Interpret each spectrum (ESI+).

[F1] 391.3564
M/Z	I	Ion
57.071	8	C4H9+
71.086	7	C5H11+
79.055	13	C6H7+
81.071	9	C6H9+
85.102	4	C6H13+
97.065	9	C6H9O+
125.060	33	C7H9O2+
139.075	17	C8H11O2+
143.070	16
153.091	10	C9H13O2+
167.106	7	C10H15O2+
181.122	5	C11H17O2+
195.138	4	C12H19O2+
391.357	100	C26H47O2+ precursor
Result: Ion formula probably C26H47O2+. Energy setting: 27.5.

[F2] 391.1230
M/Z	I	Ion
69.034	4
81.034	7	C5H5O+
85.029	7	C4H5O2+
97.029	4	C5H5O2+
109.029	6	C6H5O2+
125.023	4	C6H5O3+
127.039	9	C6H7O3+
143.034	6	C6H7O4+
149.023	7	C8H5O3+
153.018	100	C7H5O4+
171.029	11	C7H7O5+
297.060	5	C13H13O8+ loss of C3H10O3
315.071	10	C13H15O9+ loss of C3H8O2
Result: [M+H]+ of C16H22O11; a weak lead is CC(O)COC1OC(COC(=O)c2cc(O)c(O)c(O)c2)C(O)C(O)C1O or something close to it. Class: Benzene and substituted derivatives. Energy setting: 27.5.
Ranked candidates for C16H22O11 [M+H]+: CC(O)COC1OC(COC(=O)c2cc(O)c(O)c(O)c2)C(O)C(O)C1O, p=0.21 | CC(CO)OC1OC(COC(=O)c2cc(O)c(O)c(O)c2)C(O)C(O)C1O (in silico), p=0.05 | something else, p=0.74

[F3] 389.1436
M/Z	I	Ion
73.029	22	C3H5O2+
85.029	10	C4H5O2+
95.050	4	C6H7O+
105.034	6	C7H5O+
105.070	4
121.028	17	C7H5O2+
123.044	8	C7H7O2+
137.060	5	C8H9O2+
139.039	4	C7H7O3+
140.047	26	C7H8O3+•
155.070	47	C8H11O3+
181.049	50	C9H9O4+
209.081	13	C11H13O4+
227.091	100	C11H15O5+
Result: [M+H]+ of C17H24O10; a weak lead is COc1cc(C(=O)CCOC2OC(CO)C(O)C(O)C2O)cc(OC)c1O or something close to it. Energy setting: 27.5.
Ranked candidates for C17H24O10 [M+H]+: COc1cc(C(=O)CCOC2OC(CO)C(O)C(O)C2O)cc(OC)c1O, p=0.21 | something else, p=0.79

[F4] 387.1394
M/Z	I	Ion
69.034	22	C4H5O+
74.024	15	C2H4NO2+
81.045	26	C4H5N2+
85.029	64	C4H5O2+
97.029	23	C5H5O2+
110.060	100	C6H8NO+
127.039	16	C6H7O3+
167.070	26	C9H11O3+
179.117	30	C10H15N2O+
193.050	14	C10H9O4+
207.076	16	C10H11N2O3+
209.081	44	C11H13O4+
225.089	61
225.123	92	C11H17N2O3+
Result: Ion C16H23N2O9+, likely [M+H]+ of C16H22N2O9; structure open. Energy setting: 27.5.
Ranked candidates for C16H22N2O9 [M+H]+: 3-Hydroxykynurenine glucoside, Nc1c(OC2OC(CO)C(O)C(O)C2O)cccc1C(=O)CC(N)C(=O)O, p=0.15 | NC(CC(=O)Nc1ccccc1OC1OC(CO)C(O)C(O)C1O)C(=O)O (in silico), p=0.03 | something else, p=0.82

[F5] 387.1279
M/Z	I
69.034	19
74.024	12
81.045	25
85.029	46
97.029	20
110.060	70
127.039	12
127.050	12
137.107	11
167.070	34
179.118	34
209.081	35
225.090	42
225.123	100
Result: By mass alone: 137.107 C8H13N2+, 127.050 C5H7N2O2+, 127.039 C6H7O3+, 110.060 C6H8NO+, 97.029 C5H5O2+, 85.029 C4H5O2+, 81.045 C4H5N2+, 74.024 C2H4NO2+. Energy setting: 27.5.

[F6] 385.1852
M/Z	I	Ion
69.034	16	C4H5O+
85.029	31	C4H5O2+
93.070	12	C7H9+
105.070	8	C8H9+
107.086	11	C8H11+
121.065	23	C8H9O+
135.080	9	C9H11O+
159.117	17	C12H15+
163.112	10	C11H15O+
177.127	65	C12H17O+
179.107	11	C11H15O2+
205.122	100	C13H17O2+
207.138	9	C13H19O2+
223.133	86	C13H19O3+
Result: Ion C19H29O8+, likely [M+H]+ of C19H28O8; structure open. Energy setting: 27.5.

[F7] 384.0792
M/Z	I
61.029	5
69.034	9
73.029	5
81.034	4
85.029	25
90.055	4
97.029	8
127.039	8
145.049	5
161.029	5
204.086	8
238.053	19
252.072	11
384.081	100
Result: By mass alone: 127.039 C6H7O3+, 97.029 C5H5O2+, 90.055 C3H8NO2+, 85.029 C4H5O2+, 81.034 C5H5O+, 73.029 C3H5O2+, 61.029 C2H5O2+. Energy setting: 27.5.

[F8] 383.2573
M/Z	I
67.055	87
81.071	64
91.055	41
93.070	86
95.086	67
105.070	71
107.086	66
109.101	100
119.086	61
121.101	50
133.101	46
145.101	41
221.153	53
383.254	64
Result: By mass alone: 145.101 C11H13+, 133.101 C10H13+, 121.101 C9H13+, 119.086 C9H11+, 109.101 C8H13+, 107.086 C8H11+, 105.070 C8H9+, 95.086 C7H11+, 93.070 C7H9+, 91.055 C7H7+, 81.071 C6H9+. Commonly read as 91.055 (benzyl or tropylium), though other structures fit. Energy setting: 27.5.

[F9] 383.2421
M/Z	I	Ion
55.055	9	C4H7+
67.055	100	C5H7+
81.070	17	C6H9+
83.086	6	C6H11+
91.055	8	C7H7+
93.070	5	C7H9+
95.086	10	C7H11+
107.086	5	C8H11+
109.101	79	C8H13+
119.086	8	C9H11+
137.096	4
155.107	4	C9H15O2+
173.117	28	C9H17O3+
383.243	54	C21H35O6+ precursor
Result: Ion formula probably C21H35O6+. This spectrum alone may not be enough to confirm it. Energy setting: 27.5.

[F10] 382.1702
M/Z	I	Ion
69.966	5
72.045	9	C3H6NO+
85.029	5	C4H5O2+
85.065	5	C5H9O+
90.055	60	C3H8NO2+
95.049	3
98.024	8	C4H4NO2+
103.075	4	C5H11O2+
116.034	10	C4H6NO3+
124.076	10	C7H10NO+
142.086	4	C7H12NO2+
184.096	13	C9H14NO3+
202.107	20	C9H16NO4+
220.118	100	C9H18NO5+
Result: [M+H]+ of C15H27NO10; a weak lead is CC(C)(COC1OC(CO)C(O)C(O)C1O)C(O)C(=O)NCCC(=O)O or something close to it. Class: Fatty Acyls. Energy setting: 27.5.
Ranked candidates for C15H27NO10 [M+H]+: CC(C)(COC1OC(CO)C(O)C(O)C1O)C(O)C(=O)NCCC(=O)O, p=0.23 | something else, p=0.77

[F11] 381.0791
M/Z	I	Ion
201.016	2	C9H6NaO4+
219.026	2	C9H8NaO5+
381.079	100	C15H18NaO10+ precursor
Result: Ion C15H18NaO10+, likely [M+Na]+ of C15H18O10; structure open. Energy setting: 27.5.

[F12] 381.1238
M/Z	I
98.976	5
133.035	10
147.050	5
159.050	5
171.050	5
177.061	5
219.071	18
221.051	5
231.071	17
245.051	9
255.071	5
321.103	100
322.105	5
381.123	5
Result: Losses from the precursor: C2H4O2 to 321.103, C6H10O5 to 219.071. Energy setting: 27.5.

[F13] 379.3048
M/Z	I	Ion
67.055	24	C5H7+
69.071	27	C5H9+
79.055	23	C6H7+
81.034	45	C5H5O+
81.070	96	C6H9+
93.070	47	C7H9+
95.086	51	C7H11+
105.070	31	C8H9+
107.086	39	C8H11+
109.029	100	C6H5O2+
109.101	31	C8H13+
123.117	26	C9H15+
147.117	26	C11H15+
217.122	28
Result: Ion C20H43O6+, likely [M+H]+ of C20H42O6; structure open. Energy setting: 27.5.

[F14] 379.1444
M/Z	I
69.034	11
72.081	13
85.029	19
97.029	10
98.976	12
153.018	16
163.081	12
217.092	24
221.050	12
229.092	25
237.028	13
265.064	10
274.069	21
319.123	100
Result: Losses from the precursor: C2H4O2 to 319.123, C6H10O5 to 217.092. By mass alone: 97.029 C5H5O2+, 85.029 C4H5O2+. Energy setting: 27.5.

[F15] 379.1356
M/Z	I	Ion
204.088	11
216.088	100
217.095	6
218.103	9
225.064	4
230.104	12
240.088	24
242.103	5
246.098	17
258.098	8
286.093	33	C13H12N5O3+ loss of C2H7NO3
347.109	4
361.125	5	C15H17N6O5+ loss of H2O
379.136	54	C15H19N6O6+ precursor
Result: Ion C15H19N6O6+, likely [M+H]+ of C15H18N6O6; structure open. Energy setting: 27.5.
Ranked candidates for C15H18N6O6 [M+H]+: COC(=O)NC(C(=O)O)C(O)Cc1c(C)nc2n(C)c3nc[nH]c3c(=O)n12 (in silico), p=0.22 | something else, p=0.78

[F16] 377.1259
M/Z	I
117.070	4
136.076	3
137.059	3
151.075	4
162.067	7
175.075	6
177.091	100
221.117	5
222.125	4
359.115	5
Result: Candidate ion formulas, none certain: C16H25O8S+ (89% of fragment height); C19H22ClN2O4+ (100% of fragment height); C18H22N2O5P+ (100% of fragment height). Energy setting: 27.5.

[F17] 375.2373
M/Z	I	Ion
81.070	23	C6H9+
93.070	18	C7H9+
95.086	27	C7H11+
99.081	15	C6H11O+
107.086	32	C8H11+
109.101	16	C8H13+
121.101	47	C9H13+
135.117	13	C10H15+
137.059	19	C8H9O2+
151.039	22	C8H7O3+
165.054	13	C9H9O3+
177.164	100	C13H21+
195.174	20	C13H23O+
213.185	37	C13H25O2+
Result: [M+H]+ of C19H34O7; a weak lead is Tsangane L 3-glucoside, CC1=C(CCC(C)O)C(C)(C)CC(OC2OC(CO)C(O)C(O)C2O)C1 or something close to it. Class: Prenol lipids. Energy setting: 27.5.
Ranked candidates for C19H34O7 [M+H]+: Tsangane L 3-glucoside, CC1=C(CCC(C)O)C(C)(C)CC(OC2OC(CO)C(O)C(O)C2O)C1, p=0.31 | CC1=C(CCC(C)OC2OC(CO)C(O)C(O)C2O)C(C)(C)CC(O)C1, p=0.12 | something else, p=0.57

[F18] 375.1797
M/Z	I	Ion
81.034	15	C5H5O+
105.070	10	C8H9+
133.065	10	C9H9O+
137.060	21	C8H9O2+
151.039	30	C8H7O3+
151.075	12	C9H11O2+
161.060	9	C10H9O2+
167.070	27	C9H11O3+
177.091	100	C11H13O2+
193.086	43	C11H13O3+
195.101	7	C11H15O3+
203.070	6	C12H11O3+
205.086	13	C12H13O3+
221.117	9	C13H17O3+
Result: Ion C21H27O6+, likely [M+H]+ of C21H26O6; structure open. Energy setting: 27.5.

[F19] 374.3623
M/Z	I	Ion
57.071	6	C4H9+
58.066	1
70.066	15	C4H8N+
71.086	3	C5H11+
88.076	20	C4H10NO+
102.092	11	C5H12NO+
132.102	1
312.326	39	C20H42NO+ loss of C2H6O2
313.329	2
356.351	3	C22H46NO2+ loss of H2O
374.362	100	C22H48NO3+ precursor
Result: [M+H]+ of C22H47NO3; a weak lead is 2-[hexadecyl-[2-(2-hydroxyethoxy)ethyl]amino]ethanol, CCCCCCCCCCCCCCCCN(CCO)CCOCCO or something close to it. Energy setting: 27.5.
Ranked candidates for C22H47NO3 [M+H]+: 2-[hexadecyl-[2-(2-hydroxyethoxy)ethyl]amino]ethanol, CCCCCCCCCCCCCCCCN(CCO)CCOCCO, p=0.61 | something else, p=0.39

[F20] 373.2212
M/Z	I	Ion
67.055	12	C5H7+
69.071	11	C5H9+
81.070	19	C6H9+
95.086	31	C7H11+
107.086	24	C8H11+
109.101	97	C8H13+
119.085	39	C9H11+
121.101	13	C9H13+
133.101	24	C10H13+
135.117	100	C10H15+
137.096	16	C9H13O+
175.148	49	C13H19+
193.158	69	C13H21O+
211.169	79	C13H23O2+
Result: Ion C19H33O7+, likely [M+H]+ of C19H32O7; structure open. Class: Fatty Acyls. Energy setting: 27.5.
Ranked candidates for C19H32O7 [M+H]+: CC1=CC(=O)CC(C)(C)C1CCC(C)OC1OC(CO)C(O)C(O)C1O, p=0.12 | something else, p=0.88

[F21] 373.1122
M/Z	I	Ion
69.034	6	C4H5O+
85.029	19	C4H5O2+
95.050	5	C6H7O+
97.029	6	C5H5O2+
105.034	100	C7H5O+
119.049	5	C8H7O+
123.044	6	C7H7O2+
147.044	6	C9H7O2+
155.034	8	C7H7O4+
170.057	32	C8H10O4+•
179.070	50	C10H11O3+
193.086	15	C11H13O3+
197.080	11	C10H13O4+
211.097	17	C11H15O4+
Result: [M+H]+ of C16H20O10; a weak lead is O=C(OCC(O)COC1OC(C(=O)O)C(O)C(O)C1O)c1ccccc1 or something close to it. Class: Organooxygen compounds. Energy setting: 27.5.
Ranked candidates for C16H20O10 [M+H]+: O=C(OCC(O)COC1OC(C(=O)O)C(O)C(O)C1O)c1ccccc1, p=0.56 | O=C(OCC(CO)OC1OC(C(=O)O)C(O)C(O)C1O)c1ccccc1 (in silico), p=0.07 | something else, p=0.37

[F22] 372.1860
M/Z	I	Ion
57.034	15	C3H5O+
59.050	8	C3H7O+
61.029	9	C2H5O2+
69.034	37	C4H5O+
73.029	24	C3H5O2+
85.029	100	C4H5O2+
87.045	23	C4H7O2+
97.029	45	C5H5O2+
115.039	34	C5H7O3+
127.039	34	C6H7O3+
133.049	40	C5H9O4+
145.049	58	C6H9O4+
163.060	33	C6H11O5+
223.117	8	C9H19O6+
Result: [M+NH4]+ of C14H26O10; a weak lead is CCCOC1OC(COC2OCC(O)C(O)C2O)C(O)C(O)C1O or something close to it. Class: Organooxygen compounds. Energy setting: 27.5.
Ranked candidates for C14H26O10 [M+NH4]+: CCCOC1OC(COC2OCC(O)C(O)C2O)C(O)C(O)C1O, p=0.25 | CC(C)OC1OC(COC2OCC(O)C(O)C2O)C(O)C(O)C1O, p=0.04 | something else, p=0.71

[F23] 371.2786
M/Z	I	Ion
81.070	100	C6H9+
93.070	83	C7H9+
95.086	56	C7H11+
105.070	60	C8H9+
107.086	74	C8H11+
109.101	70	C8H13+
121.101	79	C9H13+
123.117	62	C9H15+
135.117	47	C10H15+
151.112	45	C10H15O+
167.070	56	C9H11O3+
181.122	48	C11H17O2+
193.122	49	C12H17O2+
339.122	66
Result: Ion formula probably C21H39O5+. Energy setting: 27.5.

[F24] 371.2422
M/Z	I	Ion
55.055	52	C4H7+
67.055	100	C5H7+
79.055	29	C6H7+
81.070	28	C6H9+
83.086	21	C6H11+
95.086	11	C7H11+
97.102	34	C7H13+
107.086	19	C8H11+
109.101	77	C8H13+
125.096	37	C8H13O+
173.117	37	C9H17O3+
199.133	14	C11H19O3+
229.143	12	C12H21O4+
371.242	81	C20H35O6+ precursor
Result: Ion C20H35O6+, likely [M+H]+ of C20H34O6; structure open. Energy setting: 27.5.

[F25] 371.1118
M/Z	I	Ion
67.055	11	C5H7+
103.055	53	C8H7+
105.070	12	C8H9+
107.049	19	C7H7O+
131.049	27	C9H7O+
135.080	12	C9H11O+
149.023	11	C8H5O3+
149.060	33	C9H9O2+
163.075	41	C10H11O2+
164.083	100	C10H12O2+•
179.034	15	C9H7O4+
207.029	27	C10H7O5+
209.044	64	C10H9O5+
371.111	91	C20H19O7+ precursor
Result: [M+H]+ of C20H18O7; a weak lead is COc1cc(C2Oc3c(OC)cc4ccc(=O)oc4c3OC2C)ccc1O or something close to it. Class: Coumarinolignans. Energy setting: 27.5.
Ranked candidates for C20H18O7 [M+H]+: COc1cc(C2Oc3c(OC)cc4ccc(=O)oc4c3OC2C)ccc1O, p=0.10 | COc1cc(C2Oc3c(c(OC)cc4ccc(=O)oc34)OC2C)ccc1O, p=0.09 | something else, p=0.81

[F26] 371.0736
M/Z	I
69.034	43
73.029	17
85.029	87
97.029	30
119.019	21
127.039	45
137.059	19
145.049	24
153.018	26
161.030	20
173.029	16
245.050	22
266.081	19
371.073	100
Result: By mass alone: 127.039 C6H7O3+, 97.029 C5H5O2+, 85.029 C4H5O2+. Energy setting: 27.5.

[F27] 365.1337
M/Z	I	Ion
176.071	6	C10H10NO2+
199.087	6	C12H11N2O+
203.081	13	C11H11N2O2+
217.097	12	C12H13N2O2+
227.081	11	C13H11N2O2+
241.097	8	C14H13N2O2+
245.092	40	C13H13N2O3+
259.107	9	C14H15N2O3+
263.102	21	C13H15N2O4+
287.102	18
305.113	67	C15H17N2O5+ loss of C2H4O2
323.123	18
333.108	13	C16H17N2O6+ loss of CH4O
365.134	100	C17H21N2O7+ precursor
Result: Ion C17H21N2O7+, likely [M+H]+ of C17H20N2O7; structure open. Energy setting: 27.5.

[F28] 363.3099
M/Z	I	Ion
69.071	45	C5H9+
81.070	88	C6H9+
93.070	33	C7H9+
95.086	60	C7H11+
107.086	34	C8H11+
109.101	45	C8H13+
121.101	30	C9H13+
123.117	45	C9H15+
135.117	20	C10H15+
137.132	22	C10H17+
149.132	21	C11H17+
167.070	100
291.268	38	C20H35O+ loss of H8O4
318.110	23
Result: Ion C20H43O5+, likely [M+H]+ of C20H42O5; structure open. Energy setting: 27.5.

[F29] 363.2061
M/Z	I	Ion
118.065	27	C8H8N+
144.081	10	C10H10N+
146.060	44	C9H8NO+
167.070	11
170.060	3
176.143	100	C12H18N+
177.147	3
188.070	28	C11H10NO2+
363.206	35	C23H27N2O2+ precursor
Result: Ion formula probably C23H27N2O2+. Energy setting: 27.5.

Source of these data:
Study organism: Quercus aliena var. acutiserrata
Acquired on: Q Exactive
Data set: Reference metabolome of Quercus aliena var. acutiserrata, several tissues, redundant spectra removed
